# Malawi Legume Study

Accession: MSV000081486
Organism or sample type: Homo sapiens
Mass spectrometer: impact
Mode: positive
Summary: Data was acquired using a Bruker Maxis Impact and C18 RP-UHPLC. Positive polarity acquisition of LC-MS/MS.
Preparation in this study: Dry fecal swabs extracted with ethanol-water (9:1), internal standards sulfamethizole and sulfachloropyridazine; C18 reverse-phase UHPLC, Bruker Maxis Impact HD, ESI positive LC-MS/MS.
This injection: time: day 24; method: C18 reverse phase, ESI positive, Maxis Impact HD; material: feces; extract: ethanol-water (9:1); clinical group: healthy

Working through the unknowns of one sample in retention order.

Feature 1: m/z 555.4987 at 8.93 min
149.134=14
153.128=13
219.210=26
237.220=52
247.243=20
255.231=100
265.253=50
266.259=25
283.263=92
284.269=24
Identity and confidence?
Tentatively 11-(11-hydroxyhexadecanoyloxy)octadecanoic acid, CCCCCCCC(CCCCCCCCCC(=O)O)OC(=O)CCCCCCCCCC(O)CCCCC or a related isomer (C34H66O5, [M+H]+). Likely class: Fatty Acyls. Confidence 0.52.
Peaks: 153.128 C10H17O+; 219.210 C16H27+; 237.220 C16H29O+; 247.243 C18H31+; 255.231 C16H31O2+; 265.253 C18H33O+; 283.263 C18H35O2+

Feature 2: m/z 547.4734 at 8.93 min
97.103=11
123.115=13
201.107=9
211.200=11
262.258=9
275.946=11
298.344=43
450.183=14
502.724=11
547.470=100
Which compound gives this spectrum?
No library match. No formula scored well.

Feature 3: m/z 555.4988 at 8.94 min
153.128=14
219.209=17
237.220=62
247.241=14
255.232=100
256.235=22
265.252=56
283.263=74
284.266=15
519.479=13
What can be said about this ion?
Tentatively 11-(11-hydroxyhexadecanoyloxy)octadecanoic acid, CCCCCCCC(CCCCCCCCCC(=O)O)OC(=O)CCCCCCCCCC(O)CCCCC or a related isomer (C34H66O5, [M+H]+). Likely class: Fatty Acyls. Confidence 0.52.
Peaks: 153.128 C10H17O+; 237.220 C16H29O+; 247.241 C18H31+; 255.232 C16H31O2+; 265.252 C18H33O+; 283.263 C18H35O2+; 519.479 C34H63O3+ (loss of 2 H2O)

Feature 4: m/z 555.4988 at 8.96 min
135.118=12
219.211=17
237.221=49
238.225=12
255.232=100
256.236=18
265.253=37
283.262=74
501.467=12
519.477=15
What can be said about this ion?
Tentatively 11-(11-hydroxyhexadecanoyloxy)octadecanoic acid, CCCCCCCC(CCCCCCCCCC(=O)O)OC(=O)CCCCCCCCCC(O)CCCCC or a related isomer (C34H66O5, [M+H]+). Likely class: Fatty Acyls. Confidence 0.52.
Peaks: 219.211 C16H27+; 237.221 C16H29O+; 255.232 C16H31O2+; 265.253 C18H33O+; 283.262 C18H35O2+; 501.467 C34H61O2+ (loss of 3 H2O); 519.477 C34H63O3+ (loss of 2 H2O)

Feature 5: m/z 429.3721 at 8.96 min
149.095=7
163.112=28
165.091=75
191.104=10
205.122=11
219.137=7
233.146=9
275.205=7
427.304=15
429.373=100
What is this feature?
The ion is C29H49O2+. A better scan would help confirm this. Confidence 0.97.
Peaks: 149.095 C10H13O+; 163.112 C11H15O+; 165.091 C10H13O2+; 205.122 C13H17O2+; 219.137 C14H19O2+; 429.373 C29H49O2+ precursor

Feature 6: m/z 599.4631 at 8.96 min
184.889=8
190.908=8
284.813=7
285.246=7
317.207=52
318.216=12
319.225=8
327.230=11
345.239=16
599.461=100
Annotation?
Ion formula probably C36H64NaO5+. A better scan would help confirm this.

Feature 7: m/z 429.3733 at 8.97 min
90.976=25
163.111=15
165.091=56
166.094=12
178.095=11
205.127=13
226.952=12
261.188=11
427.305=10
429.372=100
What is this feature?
The ion is C29H49O2+.

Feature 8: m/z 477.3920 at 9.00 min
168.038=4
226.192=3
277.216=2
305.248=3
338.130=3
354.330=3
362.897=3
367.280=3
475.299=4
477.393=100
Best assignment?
The ion is C28H54NaO4+. This ion alone may not settle the call.
